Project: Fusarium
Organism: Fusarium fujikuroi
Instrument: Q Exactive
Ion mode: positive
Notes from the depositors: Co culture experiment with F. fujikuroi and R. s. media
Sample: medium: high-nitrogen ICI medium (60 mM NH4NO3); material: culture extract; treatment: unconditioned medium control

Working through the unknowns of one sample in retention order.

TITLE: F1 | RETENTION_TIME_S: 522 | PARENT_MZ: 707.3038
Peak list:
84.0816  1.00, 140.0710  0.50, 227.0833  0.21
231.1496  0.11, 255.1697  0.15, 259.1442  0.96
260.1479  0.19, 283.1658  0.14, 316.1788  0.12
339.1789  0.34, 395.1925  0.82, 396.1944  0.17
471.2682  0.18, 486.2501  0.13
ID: Small ions: 140.0710 C7H10NO2+, 84.0816 C5H10N+. No confident formula. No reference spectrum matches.

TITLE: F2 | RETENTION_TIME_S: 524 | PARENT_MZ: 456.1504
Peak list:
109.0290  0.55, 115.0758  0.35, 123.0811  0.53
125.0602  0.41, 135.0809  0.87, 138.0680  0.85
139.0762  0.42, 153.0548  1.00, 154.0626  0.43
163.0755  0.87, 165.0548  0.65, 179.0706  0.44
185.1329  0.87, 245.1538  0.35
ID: Formula candidates: C20H26NO11+ 0.86. If right, neutral C20H22O11, [M+NH4]+. Assuming C20H26NO11+: peaks explained: 245.1538 C16H21O2+, 185.1329 C14H17+, 179.0706 C10H11O3+, 165.0548 C9H9O3+, 163.0755 C10H11O2+, 153.0548 C8H9O3+, 139.0762 C8H11O2+, 135.0809 C9H11O+, 125.0602 C7H9O2+, 123.0811 C8H11O+, 115.0758 C6H11O2+, 109.0290 C6H5O2+. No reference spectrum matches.

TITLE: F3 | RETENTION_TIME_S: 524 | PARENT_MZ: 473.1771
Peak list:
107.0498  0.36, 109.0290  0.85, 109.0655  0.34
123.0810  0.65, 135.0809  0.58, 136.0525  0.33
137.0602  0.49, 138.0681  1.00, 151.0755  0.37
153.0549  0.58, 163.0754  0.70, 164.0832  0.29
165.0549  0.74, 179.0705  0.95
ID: Small ions: 135.0809 C9H11O+, 123.0810 C8H11O+, 109.0655 C7H9O+, 109.0290 C6H5O2+, 107.0498 C7H7O+. Formula candidates: C20H29N2O11+ 0.20. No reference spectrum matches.

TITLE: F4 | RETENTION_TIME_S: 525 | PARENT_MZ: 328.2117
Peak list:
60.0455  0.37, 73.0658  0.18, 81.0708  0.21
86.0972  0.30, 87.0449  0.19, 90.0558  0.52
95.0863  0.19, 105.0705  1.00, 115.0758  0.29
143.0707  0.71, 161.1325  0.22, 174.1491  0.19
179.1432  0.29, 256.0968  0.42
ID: Best ion formula, uncertain: C17H30NO5+. Confidence 0.79.
Assigned peaks: 179.1432: C12H19O+ | 174.1491: C9H20NO2+ | 161.1325: C12H17+ | 115.0758: C6H11O2+ | 105.0705: C8H9+ | 95.0863: C7H11+ | 90.0558: C3H8NO2+ | 87.0449: C4H7O2+ | 86.0972: C5H12N+ | 81.0708: C6H9+ | 73.0658: C4H9O+ | 60.0455: C2H6NO+

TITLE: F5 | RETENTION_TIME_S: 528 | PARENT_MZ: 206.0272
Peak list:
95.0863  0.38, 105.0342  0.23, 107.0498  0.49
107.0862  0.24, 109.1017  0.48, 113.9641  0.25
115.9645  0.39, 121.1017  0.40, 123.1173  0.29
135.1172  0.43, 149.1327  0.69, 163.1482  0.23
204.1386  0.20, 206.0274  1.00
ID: Small ions: 107.0498 C7H7O+. No confident formula. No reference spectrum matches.

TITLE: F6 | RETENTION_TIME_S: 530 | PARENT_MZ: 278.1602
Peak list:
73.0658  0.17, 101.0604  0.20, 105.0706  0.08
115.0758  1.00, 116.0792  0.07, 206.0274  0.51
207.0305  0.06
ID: Small ions: 115.0758 C6H11O2+, 101.0604 C5H9O2+, 73.0658 C4H9O+. No confident formula. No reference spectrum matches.

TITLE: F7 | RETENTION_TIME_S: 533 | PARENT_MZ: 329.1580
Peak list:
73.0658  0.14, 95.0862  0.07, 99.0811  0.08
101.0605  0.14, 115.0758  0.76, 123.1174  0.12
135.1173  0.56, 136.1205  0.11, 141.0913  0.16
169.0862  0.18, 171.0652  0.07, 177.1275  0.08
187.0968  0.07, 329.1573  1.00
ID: Small ions: 141.0913 C8H13O2+, 135.1173 C10H15+, 123.1174 C9H15+, 115.0758 C6H11O2+, 101.0605 C5H9O2+, 99.0811 C6H11O+, 95.0862 C7H11+. Formula candidates: C16H25O7+ 0.29. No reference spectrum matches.

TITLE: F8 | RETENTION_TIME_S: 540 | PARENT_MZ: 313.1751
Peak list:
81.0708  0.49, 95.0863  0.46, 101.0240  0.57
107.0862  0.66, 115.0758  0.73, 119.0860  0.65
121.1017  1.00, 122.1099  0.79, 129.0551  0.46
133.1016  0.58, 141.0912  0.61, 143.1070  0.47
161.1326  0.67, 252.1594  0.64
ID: Formula candidates: C15H25N2O5+ 0.59. If right, neutral C15H24N2O5, [M+H]+. Assuming C15H25N2O5+: peaks explained: 252.1594 C14H22NO3+, 161.1326 C12H17+, 143.1070 C8H15O2+, 141.0912 C8H13O2+, 133.1016 C10H13+, 129.0551 C6H9O3+, 121.1017 C9H13+, 119.0860 C9H11+, 115.0758 C6H11O2+, 107.0862 C8H11+, 101.0240 C4H5O3+, 95.0863 C7H11+, 81.0708 C6H9+. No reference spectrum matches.

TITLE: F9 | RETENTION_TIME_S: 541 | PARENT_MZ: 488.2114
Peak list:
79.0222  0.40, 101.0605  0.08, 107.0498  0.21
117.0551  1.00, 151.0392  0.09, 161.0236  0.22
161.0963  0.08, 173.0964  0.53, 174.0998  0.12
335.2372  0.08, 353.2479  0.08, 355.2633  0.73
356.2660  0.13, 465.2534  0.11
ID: Small ions: 117.0551 C5H9O3+, 107.0498 C7H7O+, 101.0605 C5H9O2+. No confident formula. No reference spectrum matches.

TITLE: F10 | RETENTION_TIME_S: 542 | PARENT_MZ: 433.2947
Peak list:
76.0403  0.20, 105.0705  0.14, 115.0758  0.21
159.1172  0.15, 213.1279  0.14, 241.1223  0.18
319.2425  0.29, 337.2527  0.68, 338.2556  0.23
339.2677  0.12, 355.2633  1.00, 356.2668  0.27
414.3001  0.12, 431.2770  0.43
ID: Best ion formula, uncertain: C26H41O5+. Likely class: Steroids and steroid derivatives. Confidence 0.89.
Assigned peaks: 355.2633: C24H35O2+ (loss of C2H6O3) | 339.2677: C24H35O+ (loss of C2H6O4) | 337.2527: C24H33O+ (loss of C2H8O4) | 319.2425: C24H31+ | 213.1279: C15H17O+ | 159.1172: C12H15+ | 115.0758: C6H11O2+ | 105.0705: C8H9+
Chance of each structure for C26H40O5 [M+H]+: CC(=O)OC1CCC2(C)C(CC(=O)C3C2CCC2(C)C(C(C)CCC(=O)O)CCC32)C1: 15% | COC(=O)CCC(C)C1CCC2C3CC(=O)C4CC(OC=O)CCC4(C)C3CCC12C: 5% | something else: 80%

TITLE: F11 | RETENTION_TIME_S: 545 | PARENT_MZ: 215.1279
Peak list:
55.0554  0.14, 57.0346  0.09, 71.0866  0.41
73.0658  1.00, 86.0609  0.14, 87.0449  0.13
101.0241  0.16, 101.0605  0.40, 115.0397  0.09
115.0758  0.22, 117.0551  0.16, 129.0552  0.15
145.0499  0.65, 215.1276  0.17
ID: Best ion formula, uncertain: C11H19O4+. Confidence 0.53.
Assigned peaks: 215.1276: C11H19O4+ precursor | 145.0499: C6H9O4+ (loss of C5H10) | 129.0552: C6H9O3+ (loss of C5H10O) | 117.0551: C5H9O3+ (loss of C6H10O) | 115.0758: C6H11O2+ | 115.0397: C5H7O3+ | 101.0605: C5H9O2+ | 101.0241: C4H5O3+ | 87.0449: C4H7O2+ | 73.0658: C4H9O+ | 71.0866: C5H11+ | 57.0346: C3H5O+ | 55.0554: C4H7+

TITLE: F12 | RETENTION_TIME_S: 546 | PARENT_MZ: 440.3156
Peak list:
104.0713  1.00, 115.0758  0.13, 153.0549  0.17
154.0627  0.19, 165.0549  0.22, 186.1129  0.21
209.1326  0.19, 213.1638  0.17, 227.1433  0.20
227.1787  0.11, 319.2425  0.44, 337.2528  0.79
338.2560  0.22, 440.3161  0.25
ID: Ion C28H42NO3+, likely [M+H-2H2O]+ of C28H45NO5; structure open. Likely class: Steroids and steroid derivatives. Confidence 0.81.
Assigned peaks: 440.3161: C28H42NO3+ precursor | 337.2528: C24H33O+ | 319.2425: C24H31+ | 227.1433: C16H19O+ | 213.1638: C16H21+ | 209.1326: C16H17+ | 186.1129: C9H16NO3+ | 165.0549: C9H9O3+ | 154.0627: C8H10O3+• | 153.0549: C8H9O3+ | 115.0758: C6H11O2+ | 104.0713: C4H10NO2+

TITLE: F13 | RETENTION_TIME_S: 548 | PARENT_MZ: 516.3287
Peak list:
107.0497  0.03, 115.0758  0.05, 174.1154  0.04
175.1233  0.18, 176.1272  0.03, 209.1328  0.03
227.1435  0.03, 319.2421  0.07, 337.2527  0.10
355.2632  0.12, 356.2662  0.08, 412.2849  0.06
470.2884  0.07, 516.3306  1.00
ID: Ion C28H47NNaO6+, likely [M+Na]+ of C28H47NO6; structure open. Another ion of the same compound would help confirm this. Confidence 0.89.
Assigned peaks: 516.3306: C28H47NNaO6+ precursor | 470.2884: C26H41NNaO5+ (loss of C2H6O) | 337.2527: C22H34NaO+ | 227.1435: C16H19O+ | 209.1328: C16H17+ | 115.0758: C6H11O2+ | 107.0497: C7H7O+

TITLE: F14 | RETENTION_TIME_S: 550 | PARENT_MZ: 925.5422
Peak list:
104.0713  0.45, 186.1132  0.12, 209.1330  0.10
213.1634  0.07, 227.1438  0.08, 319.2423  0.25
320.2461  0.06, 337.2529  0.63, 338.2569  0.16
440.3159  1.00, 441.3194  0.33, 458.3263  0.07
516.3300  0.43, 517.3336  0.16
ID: Small ions: 104.0713 C4H10NO2+. No confident formula. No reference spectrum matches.

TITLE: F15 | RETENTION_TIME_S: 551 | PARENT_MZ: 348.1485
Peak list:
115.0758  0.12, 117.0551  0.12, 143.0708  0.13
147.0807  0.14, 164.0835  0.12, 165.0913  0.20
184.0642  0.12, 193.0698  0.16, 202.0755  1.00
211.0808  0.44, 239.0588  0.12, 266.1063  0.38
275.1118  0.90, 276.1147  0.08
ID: Small ions: 117.0551 C5H9O3+, 115.0758 C6H11O2+. No confident formula. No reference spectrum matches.

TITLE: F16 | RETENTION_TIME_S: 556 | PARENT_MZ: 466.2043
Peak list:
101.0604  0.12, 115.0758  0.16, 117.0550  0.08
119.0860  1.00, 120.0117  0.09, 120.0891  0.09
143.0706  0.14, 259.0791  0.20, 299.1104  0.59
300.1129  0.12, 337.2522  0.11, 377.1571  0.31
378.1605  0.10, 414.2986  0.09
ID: Small ions: 119.0860 C9H11+, 117.0550 C5H9O3+, 115.0758 C6H11O2+, 101.0604 C5H9O2+. No confident formula. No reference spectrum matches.

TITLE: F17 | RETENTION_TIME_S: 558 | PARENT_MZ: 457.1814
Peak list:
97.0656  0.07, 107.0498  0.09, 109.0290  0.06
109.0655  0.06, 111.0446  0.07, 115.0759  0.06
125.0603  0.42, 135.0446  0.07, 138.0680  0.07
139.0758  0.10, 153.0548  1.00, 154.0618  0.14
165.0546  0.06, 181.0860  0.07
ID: Small ions: 125.0603 C7H9O2+, 115.0759 C6H11O2+, 111.0446 C6H7O2+, 109.0655 C7H9O+, 109.0290 C6H5O2+, 107.0498 C7H7O+, 97.0656 C6H9O+. Formula candidates: C20H29N2O10+ 0.45; C32H25O3+ 0.08. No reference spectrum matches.

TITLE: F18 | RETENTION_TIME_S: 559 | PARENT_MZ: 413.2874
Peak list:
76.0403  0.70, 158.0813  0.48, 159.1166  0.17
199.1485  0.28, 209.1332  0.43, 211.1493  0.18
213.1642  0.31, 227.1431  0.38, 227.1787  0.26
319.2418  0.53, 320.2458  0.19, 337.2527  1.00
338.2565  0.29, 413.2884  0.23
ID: Small ions: 159.1166 C12H15+, 76.0403 C2H6NO2+. No confident formula. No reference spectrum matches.

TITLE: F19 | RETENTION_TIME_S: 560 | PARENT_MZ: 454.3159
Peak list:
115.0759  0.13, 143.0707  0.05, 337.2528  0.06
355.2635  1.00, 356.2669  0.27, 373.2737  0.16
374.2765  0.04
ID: Best ion formula, uncertain: C25H44NO6+. Confidence 0.81.
Assigned peaks: 373.2737: C24H37O3+ (loss of CH7NO3) | 355.2635: C24H35O2+ (loss of CH9NO4) | 337.2528: C24H33O+ | 115.0759: C6H11O2+

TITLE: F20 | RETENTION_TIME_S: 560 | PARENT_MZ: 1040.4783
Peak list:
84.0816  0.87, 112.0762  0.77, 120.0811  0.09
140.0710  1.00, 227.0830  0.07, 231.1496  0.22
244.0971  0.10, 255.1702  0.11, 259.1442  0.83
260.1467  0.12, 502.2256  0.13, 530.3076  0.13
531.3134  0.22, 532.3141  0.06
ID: Small ions: 140.0710 C7H10NO2+, 120.0811 C8H10N+, 112.0762 C6H10NO+, 84.0816 C5H10N+. No confident formula. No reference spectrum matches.

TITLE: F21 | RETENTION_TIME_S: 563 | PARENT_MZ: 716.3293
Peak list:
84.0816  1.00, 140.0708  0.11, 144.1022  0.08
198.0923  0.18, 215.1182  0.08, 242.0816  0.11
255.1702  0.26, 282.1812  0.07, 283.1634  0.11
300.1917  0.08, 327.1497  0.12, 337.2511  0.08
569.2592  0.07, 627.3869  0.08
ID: Small ions: 144.1022 C7H14NO2+, 84.0816 C5H10N+. No confident formula. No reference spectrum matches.

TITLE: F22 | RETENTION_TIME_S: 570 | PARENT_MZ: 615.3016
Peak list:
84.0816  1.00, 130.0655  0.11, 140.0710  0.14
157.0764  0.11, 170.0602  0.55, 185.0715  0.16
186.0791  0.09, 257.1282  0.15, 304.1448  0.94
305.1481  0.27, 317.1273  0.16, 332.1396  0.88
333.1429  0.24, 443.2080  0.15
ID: Small ions: 157.0764 C10H9N2+, 140.0710 C7H10NO2+, 130.0655 C9H8N+, 84.0816 C5H10N+. No confident formula. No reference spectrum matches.

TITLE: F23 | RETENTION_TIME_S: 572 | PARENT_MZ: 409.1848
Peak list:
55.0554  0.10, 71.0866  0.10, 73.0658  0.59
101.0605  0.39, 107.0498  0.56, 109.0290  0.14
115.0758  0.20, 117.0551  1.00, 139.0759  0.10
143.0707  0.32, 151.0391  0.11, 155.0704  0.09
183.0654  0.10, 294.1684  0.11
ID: Small ions: 117.0551 C5H9O3+, 115.0758 C6H11O2+, 109.0290 C6H5O2+, 107.0498 C7H7O+, 101.0605 C5H9O2+. No confident formula. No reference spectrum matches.

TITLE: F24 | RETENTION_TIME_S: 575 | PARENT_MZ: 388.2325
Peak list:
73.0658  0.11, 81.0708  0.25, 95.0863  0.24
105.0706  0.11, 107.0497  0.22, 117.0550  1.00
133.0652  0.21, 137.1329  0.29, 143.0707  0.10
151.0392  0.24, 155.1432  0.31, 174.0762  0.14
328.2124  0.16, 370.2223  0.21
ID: Best ion formula, uncertain: C19H34NO7+. This spectrum alone may not be enough to confirm it. Confidence 0.55.
Assigned peaks: 370.2223: C19H32NO6+ (loss of H2O) | 328.2124: C17H30NO5+ (loss of C2H4O2) | 174.0762: C7H12NO4+ | 155.1432: C10H19O+ | 151.0392: C8H7O3+ | 137.1329: C10H17+ | 133.0652: C9H9O+ | 117.0550: C5H9O3+ | 107.0497: C7H7O+ | 105.0706: C8H9+ | 95.0863: C7H11+ | 81.0708: C6H9+ | 73.0658: C4H9O+

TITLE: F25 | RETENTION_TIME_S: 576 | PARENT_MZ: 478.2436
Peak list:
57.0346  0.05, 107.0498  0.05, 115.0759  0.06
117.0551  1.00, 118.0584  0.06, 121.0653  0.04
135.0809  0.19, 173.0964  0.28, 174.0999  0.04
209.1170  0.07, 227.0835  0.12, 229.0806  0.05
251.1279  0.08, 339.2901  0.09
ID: [M+NH4]+ of C25H32O8; a weak lead is CC(=O)OCC(O)COc1ccc(C(C)(C)c2ccc(OCC(O)COC(C)=O)cc2)cc1 or something close to it. Confidence 0.50.
Assigned peaks: 251.1279: C14H19O4+ | 209.1170: C12H17O3+ | 173.0964: C12H13O+ | 135.0809: C9H11O+ | 121.0653: C8H9O+ | 117.0551: C5H9O3+ | 115.0759: C6H11O2+ | 107.0498: C7H7O+ | 57.0346: C3H5O+
Chance of each structure for C25H32O8 [M+NH4]+: CC(=O)OCC(O)COc1ccc(C(C)(C)c2ccc(OCC(O)COC(C)=O)cc2)cc1: 23% | CC(=O)OCC(O)COc1ccc(C(C)(C)c2ccc(OCC(CO)OC(C)=O)cc2)cc1: 4% | something else: 73%

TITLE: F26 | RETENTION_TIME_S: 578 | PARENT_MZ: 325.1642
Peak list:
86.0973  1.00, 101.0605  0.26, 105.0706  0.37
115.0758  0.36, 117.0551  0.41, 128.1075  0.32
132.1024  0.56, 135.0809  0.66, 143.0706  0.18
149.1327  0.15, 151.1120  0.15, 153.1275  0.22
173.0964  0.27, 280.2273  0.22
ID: Neutral losses: C6H8O6 to 149.1327. Small ions: 151.1120 C10H15O+, 149.1327 C11H17+, 135.0809 C9H11O+, 132.1024 C6H14NO2+, 128.1075 C7H14NO+, 117.0551 C5H9O3+, 115.0758 C6H11O2+, 105.0706 C8H9+, 101.0605 C5H9O2+, 86.0973 C5H12N+. No confident formula. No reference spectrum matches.

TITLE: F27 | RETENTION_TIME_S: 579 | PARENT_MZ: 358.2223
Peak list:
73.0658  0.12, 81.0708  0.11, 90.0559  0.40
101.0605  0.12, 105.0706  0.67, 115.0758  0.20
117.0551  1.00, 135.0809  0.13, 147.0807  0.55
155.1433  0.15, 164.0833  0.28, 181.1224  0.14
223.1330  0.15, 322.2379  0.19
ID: Ion C18H32NO6+, likely [M+H]+ of C18H31NO6; structure open. Confidence 0.73.
Assigned peaks: 223.1330: C13H19O3+ | 181.1224: C11H17O2+ | 164.0833: C10H12O2+• | 155.1433: C10H19O+ | 147.0807: C10H11O+ | 135.0809: C9H11O+ | 117.0551: C5H9O3+ | 115.0758: C6H11O2+ | 105.0706: C8H9+ | 101.0605: C5H9O2+ | 90.0559: C3H8NO2+ | 81.0708: C6H9+ | 73.0658: C4H9O+

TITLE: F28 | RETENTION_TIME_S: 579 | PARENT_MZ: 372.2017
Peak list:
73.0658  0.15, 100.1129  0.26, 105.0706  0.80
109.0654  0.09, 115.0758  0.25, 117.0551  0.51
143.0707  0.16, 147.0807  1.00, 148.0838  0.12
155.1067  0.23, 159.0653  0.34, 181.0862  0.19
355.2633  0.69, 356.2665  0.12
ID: Best ion formula, uncertain: C18H30NO7+. Another ion of the same compound would help confirm this. Confidence 0.64.
Assigned peaks: 181.0862: C10H13O3+ | 159.0653: C7H11O4+ | 155.1067: C9H15O2+ | 147.0807: C10H11O+ | 117.0551: C5H9O3+ | 115.0758: C6H11O2+ | 109.0654: C7H9O+ | 105.0706: C8H9+ | 100.1129: C6H14N+ | 73.0658: C4H9O+

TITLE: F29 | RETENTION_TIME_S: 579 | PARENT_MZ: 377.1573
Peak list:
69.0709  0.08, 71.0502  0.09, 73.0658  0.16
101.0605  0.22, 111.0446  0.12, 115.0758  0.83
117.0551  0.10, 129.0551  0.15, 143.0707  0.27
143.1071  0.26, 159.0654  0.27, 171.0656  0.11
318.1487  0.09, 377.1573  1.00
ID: Small ions: 143.1071 C8H15O2+, 129.0551 C6H9O3+, 117.0551 C5H9O3+, 115.0758 C6H11O2+, 111.0446 C6H7O2+, 101.0605 C5H9O2+. Formula candidates: C20H25O7+ 0.21. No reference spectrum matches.
